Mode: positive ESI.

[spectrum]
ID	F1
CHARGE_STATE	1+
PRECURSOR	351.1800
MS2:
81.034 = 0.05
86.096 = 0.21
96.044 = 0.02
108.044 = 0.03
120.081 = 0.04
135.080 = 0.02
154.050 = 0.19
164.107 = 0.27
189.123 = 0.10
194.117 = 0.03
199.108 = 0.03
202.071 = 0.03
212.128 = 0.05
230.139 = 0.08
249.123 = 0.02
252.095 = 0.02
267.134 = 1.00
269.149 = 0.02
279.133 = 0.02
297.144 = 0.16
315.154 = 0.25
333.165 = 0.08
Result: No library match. Formula: undetermined. Fragments with one fitting formula: 164.107 C10H14NO+, 86.096 C5H12N+, 81.034 C5H5O+. It comes off at 0.5 min.

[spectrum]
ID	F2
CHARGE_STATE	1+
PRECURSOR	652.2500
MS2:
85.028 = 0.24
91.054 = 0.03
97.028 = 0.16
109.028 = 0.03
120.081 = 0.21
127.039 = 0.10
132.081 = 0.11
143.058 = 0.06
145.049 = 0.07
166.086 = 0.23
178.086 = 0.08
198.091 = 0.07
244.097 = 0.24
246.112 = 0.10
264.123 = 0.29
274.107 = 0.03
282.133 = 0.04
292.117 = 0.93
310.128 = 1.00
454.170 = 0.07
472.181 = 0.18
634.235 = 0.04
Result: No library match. Tentative formulas, best first: C33H38N3O11+ (97% of fragment height). Fragments with one fitting formula: 132.081 C9H10N+, 127.039 C6H7O3+, 120.081 C8H10N+, 97.028 C5H5O2+, 85.028 C4H5O2+. It comes off at 0.6 min.

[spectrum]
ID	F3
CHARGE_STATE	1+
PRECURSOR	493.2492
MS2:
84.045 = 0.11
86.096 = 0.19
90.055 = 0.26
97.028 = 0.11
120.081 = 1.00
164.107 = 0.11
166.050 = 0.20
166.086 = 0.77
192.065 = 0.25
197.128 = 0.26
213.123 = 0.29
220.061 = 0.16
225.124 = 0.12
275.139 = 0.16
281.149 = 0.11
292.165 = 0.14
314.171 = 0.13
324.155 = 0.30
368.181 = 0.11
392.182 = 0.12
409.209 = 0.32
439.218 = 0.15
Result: Ion formula probably C20H37N4O10+. It comes off at 0.6 min.
Peaks:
- 439.218 = C20H31N4O7+ loss of 3 H2O
- 392.182 = C19H26N3O6+ loss of CH11NO4
- 368.181 = C17H26N3O6+ loss of C3H11NO4
- 314.171 = C14H24N3O5+ loss of C6H13NO5
- 281.149 = C14H21N2O4+
- 225.124 = C11H17N2O3+
- 220.061 = C11H10NO4+
- 213.123 = C10H17N2O3+
- 197.128 = C10H17N2O2+
- 192.065 = C10H10NO3+
- 166.086 = C9H12NO2+
- 166.050 = C8H8NO3+
- 164.107 = C10H14NO+
- 120.081 = C8H10N+
- 97.028 = C5H5O2+
- 90.055 = C3H8NO2+
- 86.096 = C5H12N+
- 84.045 = C4H6NO+

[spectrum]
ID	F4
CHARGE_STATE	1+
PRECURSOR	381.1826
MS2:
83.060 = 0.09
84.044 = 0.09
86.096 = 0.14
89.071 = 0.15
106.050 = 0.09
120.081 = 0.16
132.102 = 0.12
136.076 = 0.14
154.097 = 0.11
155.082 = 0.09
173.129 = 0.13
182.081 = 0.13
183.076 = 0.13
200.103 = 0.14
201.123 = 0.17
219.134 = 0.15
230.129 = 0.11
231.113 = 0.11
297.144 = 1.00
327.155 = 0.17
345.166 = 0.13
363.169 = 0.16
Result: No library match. Formula: undetermined. Fragments with one fitting formula: 173.129 C8H17N2O2+, 155.082 C7H11N2O2+, 154.097 C7H12N3O+, 136.076 C8H10NO+, 132.102 C6H14NO2+, 120.081 C8H10N+, 106.050 C3H8NO3+, 89.071 C3H9N2O+, 86.096 C5H12N+, 84.044 C4H6NO+, 83.060 C4H7N2+. It comes off at 0.6 min.

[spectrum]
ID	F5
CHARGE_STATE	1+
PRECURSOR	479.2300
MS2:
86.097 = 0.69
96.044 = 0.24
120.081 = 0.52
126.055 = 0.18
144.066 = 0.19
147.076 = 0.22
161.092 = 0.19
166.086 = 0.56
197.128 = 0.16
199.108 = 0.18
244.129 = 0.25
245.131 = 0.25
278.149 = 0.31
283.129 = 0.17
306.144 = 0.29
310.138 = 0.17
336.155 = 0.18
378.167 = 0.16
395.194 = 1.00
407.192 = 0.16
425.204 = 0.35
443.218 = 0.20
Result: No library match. Formula: undetermined. Fragments with one fitting formula: 161.092 C6H13N2O3+, 147.076 C5H11N2O3+, 144.066 C6H10NO3+, 126.055 C6H8NO2+, 120.081 C8H10N+, 96.044 C5H6NO+, 86.097 C5H12N+. It comes off at 0.6 min.

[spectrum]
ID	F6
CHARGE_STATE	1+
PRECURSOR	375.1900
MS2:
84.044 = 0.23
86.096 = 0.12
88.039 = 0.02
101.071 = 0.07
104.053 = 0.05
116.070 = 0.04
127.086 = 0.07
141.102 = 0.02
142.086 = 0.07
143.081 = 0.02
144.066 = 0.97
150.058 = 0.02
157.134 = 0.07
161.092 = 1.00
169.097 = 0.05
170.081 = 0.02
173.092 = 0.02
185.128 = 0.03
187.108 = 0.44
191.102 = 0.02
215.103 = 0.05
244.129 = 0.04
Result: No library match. Tentative formulas, best first: C20H27N2O5+ (91% of fragment height). Fragments with one fitting formula: 161.092 C6H13N2O3+, 157.134 C8H17N2O+, 144.066 C6H10NO3+, 142.086 C7H12NO2+, 127.086 C6H11N2O+, 101.071 C4H9N2O+, 86.096 C5H12N+, 84.044 C4H6NO+. It comes off at 0.6 min.

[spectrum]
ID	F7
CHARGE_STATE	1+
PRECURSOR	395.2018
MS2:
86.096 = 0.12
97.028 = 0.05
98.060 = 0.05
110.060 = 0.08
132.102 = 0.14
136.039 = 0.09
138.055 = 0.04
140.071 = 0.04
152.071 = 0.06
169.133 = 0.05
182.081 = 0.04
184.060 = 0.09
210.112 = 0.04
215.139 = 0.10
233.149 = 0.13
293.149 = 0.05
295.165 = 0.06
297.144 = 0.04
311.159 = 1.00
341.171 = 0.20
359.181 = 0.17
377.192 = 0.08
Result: Ion C16H31N2O9+, likely [M+H]+ of C16H30N2O9; structure open. Likely class: Carboxylic acids and derivatives. It comes off at 0.6 min.
Peaks:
- 377.192 = C16H29N2O8+ loss of H2O
- 359.181 = C16H27N2O7+ loss of 2 H2O
- 341.171 = C16H25N2O6+ loss of 3 H2O
- 311.159 = C15H23N2O5+ loss of CH8O4
- 297.144 = C14H21N2O5+ loss of C2H10O4
- 295.165 = C15H23N2O4+ loss of CH8O5
- 293.149 = C15H21N2O4+ loss of CH10O5
- 233.149 = C10H21N2O4+ loss of C6H10O5
- 215.139 = C10H19N2O3+ loss of C6H12O6
- 210.112 = C11H16NO3+ loss of C5H15NO6
- 184.060 = C8H10NO4+
- 182.081 = C9H12NO3+
- 169.133 = C9H17N2O+
- 152.071 = C8H10NO2+
- 140.071 = C7H10NO2+
- 138.055 = C7H8NO2+
- 136.039 = C7H6NO2+
- 132.102 = C6H14NO2+
- 110.060 = C6H8NO+
- 98.060 = C5H8NO+
- 97.028 = C5H5O2+
- 86.096 = C5H12N+

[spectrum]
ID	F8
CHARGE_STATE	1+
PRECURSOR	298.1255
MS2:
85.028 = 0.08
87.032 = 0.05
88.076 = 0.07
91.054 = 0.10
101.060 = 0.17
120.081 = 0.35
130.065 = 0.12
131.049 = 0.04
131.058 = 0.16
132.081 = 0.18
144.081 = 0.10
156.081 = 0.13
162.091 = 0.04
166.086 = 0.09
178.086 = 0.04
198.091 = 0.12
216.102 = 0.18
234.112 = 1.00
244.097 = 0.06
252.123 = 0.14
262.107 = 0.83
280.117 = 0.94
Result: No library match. Formula: undetermined. Fragments with one fitting formula: 156.081 C11H10N+, 144.081 C10H10N+, 132.081 C9H10N+, 130.065 C9H8N+, 120.081 C8H10N+, 101.060 C5H9O2+, 91.054 C7H7+, 88.076 C4H10NO+, 85.028 C4H5O2+. It comes off at 0.6 min.

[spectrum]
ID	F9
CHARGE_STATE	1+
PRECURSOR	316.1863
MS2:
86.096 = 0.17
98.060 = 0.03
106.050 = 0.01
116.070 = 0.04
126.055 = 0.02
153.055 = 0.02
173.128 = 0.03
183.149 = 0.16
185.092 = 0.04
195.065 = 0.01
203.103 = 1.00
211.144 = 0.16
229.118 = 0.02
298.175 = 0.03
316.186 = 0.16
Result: Tentatively Ile-Pro-Ser, CCC(C)C(N)C(=O)N1CCCC1C(=O)NC(CO)C(=O)O or a related isomer (C14H25N3O5, [M+H]+). Likely class: Polypeptides. It comes off at 0.6 min.
Peaks:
- 316.186 = C14H26N3O5+ (precursor)
- 211.144 = C11H19N2O2+ loss of C3H7NO3
- 203.103 = C8H15N2O4+ loss of C6H11NO
- 183.149 = C10H19N2O+ loss of C4H7NO4
- 86.096 = C5H12N+
Possible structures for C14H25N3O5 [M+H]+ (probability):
- 25% Ile-Pro-Ser, CCC(C)C(N)C(=O)N1CCCC1C(=O)NC(CO)C(=O)O
- 20% Leu-Pro-Ser, CC(C)CC(N)C(=O)N1CCCC1C(=O)NC(CO)C(=O)O
- 55% other

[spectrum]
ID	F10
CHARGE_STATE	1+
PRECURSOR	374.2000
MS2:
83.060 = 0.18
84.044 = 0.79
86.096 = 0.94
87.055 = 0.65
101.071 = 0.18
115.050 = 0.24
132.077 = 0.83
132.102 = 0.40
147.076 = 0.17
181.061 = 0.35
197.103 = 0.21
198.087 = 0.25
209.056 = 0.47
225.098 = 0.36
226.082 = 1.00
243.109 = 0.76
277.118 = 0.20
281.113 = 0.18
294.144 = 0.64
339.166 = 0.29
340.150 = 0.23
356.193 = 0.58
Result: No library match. Formula: undetermined. Fragments with one fitting formula: 147.076 C5H11N2O3+, 132.102 C6H14NO2+, 115.050 C4H7N2O2+, 101.071 C4H9N2O+, 87.055 C3H7N2O+, 86.096 C5H12N+, 84.044 C4H6NO+, 83.060 C4H7N2+. It comes off at 0.6 min.

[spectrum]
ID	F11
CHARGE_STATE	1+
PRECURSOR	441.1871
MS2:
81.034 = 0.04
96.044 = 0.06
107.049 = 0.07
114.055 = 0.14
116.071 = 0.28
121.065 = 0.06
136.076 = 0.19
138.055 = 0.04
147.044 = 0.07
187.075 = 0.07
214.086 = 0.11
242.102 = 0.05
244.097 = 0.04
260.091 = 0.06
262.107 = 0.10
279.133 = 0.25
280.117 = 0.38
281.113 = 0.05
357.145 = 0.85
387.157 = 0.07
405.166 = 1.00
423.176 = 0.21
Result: Ion C20H29N2O9+, likely [M+H]+ of C20H28N2O9; structure open. It comes off at 0.7 min.
Peaks:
- 423.176 = C20H27N2O8+ loss of H2O
- 405.166 = C20H25N2O7+ loss of 2 H2O
- 387.157 = C20H23N2O6+ loss of 3 H2O
- 357.145 = C19H21N2O5+ loss of CH8O4
- 281.113 = C13H17N2O5+ loss of C7H12O4
- 280.117 = C14H18NO5+ loss of C6H11NO4
- 279.133 = C14H19N2O4+ loss of C6H10O5
- 262.107 = C14H16NO4+ loss of C6H13NO5
- 260.091 = C14H14NO4+ loss of C6H15NO5
- 242.102 = C11H16NO5+ loss of C9H13NO4
- 214.086 = C13H12NO2+
- 187.075 = C12H11O2+
- 147.044 = C9H7O2+
- 138.055 = C7H8NO2+
- 136.076 = C8H10NO+
- 121.065 = C8H9O+
- 116.071 = C5H10NO2+
- 114.055 = C5H8NO2+
- 107.049 = C7H7O+
- 96.044 = C5H6NO+
Possible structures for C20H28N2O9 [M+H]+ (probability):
- 9% O=C(CNC(Cc1ccc(O)cc1)C(=O)N1CCCC1C(=O)O)C(O)C(O)C(O)CO (in silico)
- 5% O=C(O)C1CCCN1C(=O)C(Cc1ccc(O)cc1)NCC1(O)OC(CO)C(O)C1O (in silico)
- 86% other

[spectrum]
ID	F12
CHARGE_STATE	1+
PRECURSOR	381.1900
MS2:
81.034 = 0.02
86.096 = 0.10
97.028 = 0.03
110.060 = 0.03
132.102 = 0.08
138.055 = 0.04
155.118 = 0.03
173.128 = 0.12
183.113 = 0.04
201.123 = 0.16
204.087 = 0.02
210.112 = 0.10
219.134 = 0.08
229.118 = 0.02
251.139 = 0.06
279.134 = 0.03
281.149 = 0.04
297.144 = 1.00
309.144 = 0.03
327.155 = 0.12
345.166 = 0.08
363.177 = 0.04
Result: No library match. Formula: undetermined. Fragments with one fitting formula: 173.128 C8H17N2O2+, 132.102 C6H14NO2+, 86.096 C5H12N+. It comes off at 0.7 min.

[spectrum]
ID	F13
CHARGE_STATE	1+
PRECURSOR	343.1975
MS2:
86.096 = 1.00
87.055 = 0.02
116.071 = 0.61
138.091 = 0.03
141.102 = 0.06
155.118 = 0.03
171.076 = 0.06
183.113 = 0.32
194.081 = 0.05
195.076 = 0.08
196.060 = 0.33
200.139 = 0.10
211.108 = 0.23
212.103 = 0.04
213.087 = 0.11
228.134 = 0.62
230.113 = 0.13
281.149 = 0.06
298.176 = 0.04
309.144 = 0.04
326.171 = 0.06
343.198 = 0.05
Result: Tentatively Leu-Asn-Pro, CC(C)CC(N)C(=O)NC(CC(N)=O)C(=O)N1CCCC1C(=O)O or a related isomer (C15H26N4O5, [M+H]+). Likely class: Polypeptides. It comes off at 0.7 min.
Peaks:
- 343.198 = C15H27N4O5+ (precursor)
- 326.171 = C15H24N3O5+ loss of NH3
- 281.149 = C14H21N2O4+ loss of CH6N2O
- 230.113 = C9H16N3O4+ loss of C6H11NO
- 228.134 = C10H18N3O3+ loss of C5H9NO2
- 213.087 = C9H13N2O4+ loss of C6H14N2O
- 212.103 = C9H14N3O3+ loss of C6H13NO2
- 211.108 = C10H15N2O3+ loss of C5H12N2O2
- 200.139 = C9H18N3O2+ loss of C6H9NO3
- 196.060 = C9H10NO4+ loss of C6H17N3O
- 195.076 = C9H11N2O3+ loss of C6H16N2O2
- 194.081 = C10H12NO3+ loss of C5H15N3O2
- 183.113 = C9H15N2O2+ loss of C6H12N2O3
- 171.076 = C7H11N2O3+ loss of C8H16N2O2
- 141.102 = C7H13N2O+
- 116.071 = C5H10NO2+
- 86.096 = C5H12N+
Possible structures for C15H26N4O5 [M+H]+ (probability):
- 54% Leu-Asn-Pro, CC(C)CC(N)C(=O)NC(CC(N)=O)C(=O)N1CCCC1C(=O)O
- 8% Ile-Asn-Pro, CCC(C)C(N)C(=O)NC(CC(N)=O)C(=O)N1CCCC1C(=O)O
- 38% other

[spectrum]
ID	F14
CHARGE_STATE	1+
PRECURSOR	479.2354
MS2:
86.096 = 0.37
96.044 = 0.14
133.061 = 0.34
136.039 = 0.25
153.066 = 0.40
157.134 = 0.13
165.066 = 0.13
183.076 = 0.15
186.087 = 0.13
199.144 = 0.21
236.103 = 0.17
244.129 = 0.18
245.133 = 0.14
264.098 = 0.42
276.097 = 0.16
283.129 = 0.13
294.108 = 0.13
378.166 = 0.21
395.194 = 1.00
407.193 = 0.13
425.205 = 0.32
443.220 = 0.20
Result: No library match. Formula: undetermined. Precursor loses 3 H2O to 425.205. Fragments with one fitting formula: 157.134 C8H17N2O+, 153.066 C7H9N2O2+, 96.044 C5H6NO+, 86.096 C5H12N+. It comes off at 0.7 min.

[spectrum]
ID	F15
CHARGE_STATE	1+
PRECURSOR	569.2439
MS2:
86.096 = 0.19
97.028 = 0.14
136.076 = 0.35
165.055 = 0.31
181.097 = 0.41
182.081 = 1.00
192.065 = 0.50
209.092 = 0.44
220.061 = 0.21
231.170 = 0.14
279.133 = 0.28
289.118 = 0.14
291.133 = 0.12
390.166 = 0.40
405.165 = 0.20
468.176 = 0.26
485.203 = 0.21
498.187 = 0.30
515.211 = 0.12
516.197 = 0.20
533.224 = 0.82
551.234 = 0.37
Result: Ion C25H37N4O11+, likely [M+H]+ of C25H36N4O11; structure open. It comes off at 0.7 min.
Peaks:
- 551.234 = C25H35N4O10+ loss of H2O
- 533.224 = C25H33N4O9+ loss of 2 H2O
- 516.197 = C25H30N3O9+ loss of 2 H2O + NH3
- 515.211 = C22H33N3O11+•
- 498.187 = C25H28N3O8+ loss of H9NO3
- 468.176 = C24H26N3O7+ loss of CH11NO4
- 405.165 = C20H25N2O7+ loss of C5H12N2O4
- 390.166 = C19H24N3O6+ loss of C6H13NO5
- 291.133 = C15H19N2O4+
- 289.118 = C15H17N2O4+
- 279.133 = C14H19N2O4+
- 231.170 = C11H23N2O3+
- 220.061 = C11H10NO4+
- 209.092 = C10H13N2O3+
- 192.065 = C10H10NO3+
- 182.081 = C9H12NO3+
- 181.097 = C9H13N2O2+
- 165.055 = C9H9O3+
- 136.076 = C8H10NO+
- 97.028 = C5H5O2+
- 86.096 = C5H12N+
Possible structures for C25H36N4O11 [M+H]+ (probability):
- 11% NC(=O)CCC(NCC(=O)C(O)C(O)C(O)CO)C(=O)N1CCCC1C(=O)NC(Cc1ccc(O)cc1)C(=O)O (in silico)
- 89% other

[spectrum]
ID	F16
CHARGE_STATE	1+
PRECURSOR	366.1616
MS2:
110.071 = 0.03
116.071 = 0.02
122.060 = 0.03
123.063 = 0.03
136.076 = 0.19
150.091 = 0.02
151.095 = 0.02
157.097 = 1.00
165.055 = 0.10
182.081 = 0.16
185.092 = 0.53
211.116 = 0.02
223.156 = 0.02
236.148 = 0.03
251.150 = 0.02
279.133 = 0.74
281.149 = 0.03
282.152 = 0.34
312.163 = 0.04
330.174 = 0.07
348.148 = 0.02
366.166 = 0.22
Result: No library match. Tentative formulas, best first: C12H24N5O8+ (94% of fragment height). Fragments with one fitting formula: 157.097 C7H13N2O2+, 136.076 C8H10NO+. It comes off at 0.7 min.

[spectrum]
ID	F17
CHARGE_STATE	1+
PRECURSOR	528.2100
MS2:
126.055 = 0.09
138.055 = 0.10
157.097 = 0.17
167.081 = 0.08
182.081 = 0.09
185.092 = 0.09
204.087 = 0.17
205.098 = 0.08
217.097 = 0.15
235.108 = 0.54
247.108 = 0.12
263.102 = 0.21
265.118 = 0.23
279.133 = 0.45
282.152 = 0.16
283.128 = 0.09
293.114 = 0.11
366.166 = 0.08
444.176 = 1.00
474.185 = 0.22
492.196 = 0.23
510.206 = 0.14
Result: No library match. Tentative formulas, best first: C23H35N3O9P+ (96% of fragment height). Fragments with one fitting formula: 157.097 C7H13N2O2+, 138.055 C7H8NO2+, 126.055 C6H8NO2+. It comes off at 0.7 min.

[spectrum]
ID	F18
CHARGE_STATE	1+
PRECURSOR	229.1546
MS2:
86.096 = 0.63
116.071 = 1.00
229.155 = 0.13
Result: Composition C11H21N2O3+; not identified further. Likely class: Carboxylic acids and derivatives. May be an in-source fragment. It comes off at 0.8 min.
Peaks:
- 229.155 = C11H21N2O3+ (precursor)
- 116.071 = C5H10NO2+ loss of C6H11NO
- 86.096 = C5H12N+ loss of C6H9NO3

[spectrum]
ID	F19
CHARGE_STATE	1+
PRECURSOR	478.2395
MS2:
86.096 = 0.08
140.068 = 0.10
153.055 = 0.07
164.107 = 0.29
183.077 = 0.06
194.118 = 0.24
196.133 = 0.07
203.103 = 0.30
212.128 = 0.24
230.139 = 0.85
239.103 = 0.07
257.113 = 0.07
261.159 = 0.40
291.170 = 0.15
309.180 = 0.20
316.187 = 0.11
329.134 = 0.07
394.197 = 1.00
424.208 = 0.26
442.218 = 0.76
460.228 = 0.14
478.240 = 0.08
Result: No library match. Tentative formulas, best first: C20H36N3O10+ (93% of fragment height). Top candidate: [M+H]+ of C20H35N3O10. Assuming C20H36N3O10+: assigned ions: 460.228 C20H34N3O9+, 442.218 C20H32N3O8+, 424.208 C20H30N3O7+, 394.197 C19H28N3O6+, 329.134 C14H21N2O7+, 316.187 C14H26N3O5+, 309.180 C16H25N2O4+, 261.159 C15H21N2O2+, 257.113 C11H17N2O5+, 239.103 C11H15N2O4+, 230.139 C11H20NO4+, 212.128 C11H18NO3+, 203.103 C8H15N2O4+, 196.133 C11H18NO2+, 194.118 C11H16NO2+, 183.077 C8H11N2O3+, 164.107 C10H14NO+, 153.055 C8H9O3+, 86.096 C5H12N+. Precursor loses H2O to 460.228, 2 H2O to 442.218, 3 H2O to 424.208, C6H10O5 to 316.187. It comes off at 0.8 min.

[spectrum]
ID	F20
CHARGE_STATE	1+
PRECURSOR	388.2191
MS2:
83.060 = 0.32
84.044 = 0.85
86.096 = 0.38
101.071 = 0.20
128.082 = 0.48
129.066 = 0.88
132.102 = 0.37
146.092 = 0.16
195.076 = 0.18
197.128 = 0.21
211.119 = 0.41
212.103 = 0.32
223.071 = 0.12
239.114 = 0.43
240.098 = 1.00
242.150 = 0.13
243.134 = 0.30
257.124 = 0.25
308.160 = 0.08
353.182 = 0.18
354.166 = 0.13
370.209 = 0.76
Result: Tentatively Gln-Gln-Ile, CCC(C)C(NC(=O)C(CCC(N)=O)NC(=O)C(N)CCC(N)=O)C(=O)O or a related isomer (C16H29N5O6, [M+H]+). It comes off at 0.8 min.
Peaks:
- 370.209 = C16H28N5O5+ loss of H2O
- 353.182 = C16H25N4O5+ loss of H2O + NH3
- 308.160 = C15H22N3O4+ loss of CH8N2O2
- 257.124 = C10H17N4O4+ loss of C6H13NO2
- 243.134 = C11H19N2O4+ loss of C5H11N3O2
- 242.150 = C11H20N3O3+ loss of C5H10N2O3
- 240.098 = C10H14N3O4+ loss of C6H16N2O2
- 239.114 = C10H15N4O3+ loss of C6H15NO3
- 212.103 = C9H14N3O3+ loss of C7H16N2O3
- 211.119 = C9H15N4O2+ loss of C7H15NO4
- 197.128 = C10H17N2O2+ loss of C6H13N3O4
- 195.076 = C9H11N2O3+ loss of C7H19N3O3
- 146.092 = C5H12N3O2+
- 132.102 = C6H14NO2+
- 129.066 = C5H9N2O2+
- 128.082 = C5H10N3O+
- 101.071 = C4H9N2O+
- 86.096 = C5H12N+
- 84.044 = C4H6NO+
- 83.060 = C4H7N2+
Possible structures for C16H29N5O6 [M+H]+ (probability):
- 28% Gln-Gln-Leu, CC(C)CC(NC(=O)C(CCC(N)=O)NC(=O)C(N)CCC(N)=O)C(=O)O
- 15% Gln-Gln-Ile, CCC(C)C(NC(=O)C(CCC(N)=O)NC(=O)C(N)CCC(N)=O)C(=O)O
- 57% other

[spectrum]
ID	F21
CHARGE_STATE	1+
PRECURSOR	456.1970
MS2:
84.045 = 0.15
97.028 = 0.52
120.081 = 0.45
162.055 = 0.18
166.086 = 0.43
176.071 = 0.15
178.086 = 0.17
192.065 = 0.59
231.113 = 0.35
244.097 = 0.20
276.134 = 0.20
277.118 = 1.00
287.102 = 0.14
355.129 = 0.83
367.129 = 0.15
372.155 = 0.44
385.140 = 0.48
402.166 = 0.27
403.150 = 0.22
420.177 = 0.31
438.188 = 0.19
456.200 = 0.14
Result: Likely metal adduct ion. It comes off at 0.8 min.

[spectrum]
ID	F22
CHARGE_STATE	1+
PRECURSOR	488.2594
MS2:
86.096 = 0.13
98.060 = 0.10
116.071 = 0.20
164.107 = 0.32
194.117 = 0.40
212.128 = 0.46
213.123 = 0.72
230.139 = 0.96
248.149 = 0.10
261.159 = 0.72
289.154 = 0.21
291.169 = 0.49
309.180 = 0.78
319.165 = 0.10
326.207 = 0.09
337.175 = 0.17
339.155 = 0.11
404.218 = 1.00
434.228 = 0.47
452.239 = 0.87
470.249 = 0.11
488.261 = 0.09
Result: Ion C22H38N3O9+, likely [M+H]+ of C22H37N3O9; structure open. It comes off at 0.8 min.
Peaks:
- 488.261 = C22H38N3O9+ (precursor)
- 470.249 = C22H36N3O8+ loss of H2O
- 452.239 = C22H34N3O7+ loss of 2 H2O
- 434.228 = C22H32N3O6+ loss of 3 H2O
- 404.218 = C21H30N3O5+ loss of CH8O4
- 339.155 = C16H23N2O6+ loss of C6H15NO3
- 337.175 = C17H25N2O5+ loss of C5H13NO4
- 326.207 = C16H28N3O4+ loss of C6H10O5
- 309.180 = C16H25N2O4+ loss of C6H13NO5
- 291.169 = C16H23N2O3+ loss of C6H15NO6
- 261.159 = C15H21N2O2+
- 248.149 = C11H22NO5+
- 230.139 = C11H20NO4+
- 213.123 = C10H17N2O3+
- 212.128 = C11H18NO3+
- 194.117 = C11H16NO2+
- 164.107 = C10H14NO+
- 116.071 = C5H10NO2+
- 98.060 = C5H8NO+
- 86.096 = C5H12N+
Possible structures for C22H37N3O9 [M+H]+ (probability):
- 9% CC(C)CC(NCC(=O)C(O)C(O)C(O)CO)C(=O)N1CCCC1C(=O)N1CCCC1C(=O)O (in silico)
- 5% CCC(C)C(NCC(=O)C(O)C(O)C(O)CO)C(=O)N1CCCC1C(=O)N1CCCC1C(=O)O (in silico)
- 86% other

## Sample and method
Source: Zea mays, Bacillus subtilis
Mass spectrometer: Q-Exactive
Preparation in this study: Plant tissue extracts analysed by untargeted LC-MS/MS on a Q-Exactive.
Time: time point T4
Material: seed
Dataset: Corn Time Laps II
